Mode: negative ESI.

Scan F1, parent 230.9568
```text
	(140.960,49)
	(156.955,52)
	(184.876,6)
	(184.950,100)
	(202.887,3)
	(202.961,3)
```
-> Likely inorganic or metal-containing ion. (p = 0.80). CE 30.

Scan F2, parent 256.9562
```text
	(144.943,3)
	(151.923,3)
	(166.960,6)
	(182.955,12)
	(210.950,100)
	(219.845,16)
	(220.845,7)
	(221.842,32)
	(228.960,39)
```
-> Likely inorganic or metal-containing ion. (p = 0.80). CE 20.

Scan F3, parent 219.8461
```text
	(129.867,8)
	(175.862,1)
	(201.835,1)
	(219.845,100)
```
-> Likely inorganic or metal-containing ion. (p = 0.80). CE 15.

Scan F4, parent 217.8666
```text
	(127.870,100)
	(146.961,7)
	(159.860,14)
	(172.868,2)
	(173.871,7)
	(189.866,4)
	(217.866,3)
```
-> Likely inorganic or metal-containing ion. (p = 0.80). CE 15.

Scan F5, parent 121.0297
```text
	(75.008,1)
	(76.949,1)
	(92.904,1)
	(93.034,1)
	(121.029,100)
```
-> Likely formula C7H6O2 ([M-H]-, ion C7H5O2-). CE 15.

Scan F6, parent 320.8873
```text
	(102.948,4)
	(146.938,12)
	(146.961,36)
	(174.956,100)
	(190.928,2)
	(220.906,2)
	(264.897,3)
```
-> Likely inorganic or metal-containing ion. (p = 0.80). CE 25.

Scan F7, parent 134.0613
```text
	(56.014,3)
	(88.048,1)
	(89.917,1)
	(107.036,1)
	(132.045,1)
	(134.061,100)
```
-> Likely formula C8H9NO ([M-H]-, ion C8H8NO-). CE 20.

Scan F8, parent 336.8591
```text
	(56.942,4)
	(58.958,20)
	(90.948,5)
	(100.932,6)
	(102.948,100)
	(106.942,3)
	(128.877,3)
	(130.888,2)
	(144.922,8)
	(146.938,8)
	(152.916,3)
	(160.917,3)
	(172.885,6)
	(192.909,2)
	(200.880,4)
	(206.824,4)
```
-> Likely inorganic or metal-containing ion. (p = 0.80). CE 50.

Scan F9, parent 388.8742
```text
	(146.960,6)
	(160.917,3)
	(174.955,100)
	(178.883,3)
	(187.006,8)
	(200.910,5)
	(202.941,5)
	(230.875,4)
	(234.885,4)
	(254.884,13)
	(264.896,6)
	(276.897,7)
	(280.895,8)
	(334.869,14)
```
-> Likely inorganic or metal-containing ion. (p = 0.80). CE 25.

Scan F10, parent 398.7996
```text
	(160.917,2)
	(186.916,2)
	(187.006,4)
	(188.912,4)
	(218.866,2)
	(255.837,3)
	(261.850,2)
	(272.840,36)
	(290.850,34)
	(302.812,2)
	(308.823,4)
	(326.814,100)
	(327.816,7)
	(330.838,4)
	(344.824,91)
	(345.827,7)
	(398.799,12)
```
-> Likely inorganic or metal-containing ion. (p = 0.80). CE 20.

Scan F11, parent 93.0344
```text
	(65.039,5) [C5H5- loss of CO]
	(90.904,1)
	(93.034,100) [C6H5O- precursor]
```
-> Likely formula C6H6O ([M-H]-, ion C6H5O-). (p = 0.87). CE 30.

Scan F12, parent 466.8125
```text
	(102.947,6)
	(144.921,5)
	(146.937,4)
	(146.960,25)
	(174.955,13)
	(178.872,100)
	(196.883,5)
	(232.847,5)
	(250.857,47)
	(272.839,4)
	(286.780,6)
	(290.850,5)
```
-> Likely inorganic or metal-containing ion. (p = 0.80). CE 50.

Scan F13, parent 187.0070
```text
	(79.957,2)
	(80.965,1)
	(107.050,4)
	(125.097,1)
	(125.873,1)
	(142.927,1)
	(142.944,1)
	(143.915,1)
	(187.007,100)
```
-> Mass differences fit SO3 to 107.050. Candidate ion formulas, none certain: C7H7O4S-, score 0.80. Top candidate: [M-H]- of C7H8O4S. If C7H7O4S-: fragment formulas: 107.050 C7H7O-, 80.965 HO3S-. CE 10.

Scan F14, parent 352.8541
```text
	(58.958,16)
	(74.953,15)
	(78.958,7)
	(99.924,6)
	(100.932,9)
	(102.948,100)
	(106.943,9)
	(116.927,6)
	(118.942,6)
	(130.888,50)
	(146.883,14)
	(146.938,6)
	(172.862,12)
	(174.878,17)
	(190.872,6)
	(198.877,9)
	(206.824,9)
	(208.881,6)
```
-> Likely inorganic or metal-containing ion. (p = 0.80). CE 50.

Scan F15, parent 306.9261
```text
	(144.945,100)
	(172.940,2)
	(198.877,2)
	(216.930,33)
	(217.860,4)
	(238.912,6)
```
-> Likely inorganic or metal-containing ion. (p = 0.80). CE 25.

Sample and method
Organism listed for the study: Homo sapiens
Title: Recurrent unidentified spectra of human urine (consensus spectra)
